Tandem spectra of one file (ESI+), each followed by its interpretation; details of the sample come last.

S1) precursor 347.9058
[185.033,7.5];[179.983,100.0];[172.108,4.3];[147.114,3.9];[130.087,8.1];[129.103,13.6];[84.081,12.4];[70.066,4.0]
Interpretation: Small ions: 130.087 C6H12NO2+, 129.103 C6H13N2O+, 84.081 C5H10N+. Observed at 63 s.

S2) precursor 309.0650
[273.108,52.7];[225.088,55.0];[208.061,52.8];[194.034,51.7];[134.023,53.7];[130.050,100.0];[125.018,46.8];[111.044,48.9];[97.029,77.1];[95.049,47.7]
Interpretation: Small ions: 130.050 C5H8NO3+, 111.044 C6H7O2+, 97.029 C5H5O2+, 95.049 C6H7O+. Observed at 105 s.

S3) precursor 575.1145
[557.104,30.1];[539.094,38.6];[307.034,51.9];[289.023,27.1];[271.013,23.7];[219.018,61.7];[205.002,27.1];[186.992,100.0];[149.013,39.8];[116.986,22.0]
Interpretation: Neutral losses: H2O to 557.104, 2 H2O to 539.094. Observed at 122 s.

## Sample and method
Study organism: Solanum lycopersicum
MS platform: Q Exactive
Method: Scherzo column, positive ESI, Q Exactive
Extract: methanol-water (1:1)
Data set: Tomato Endophyte Positive Mode
Accession: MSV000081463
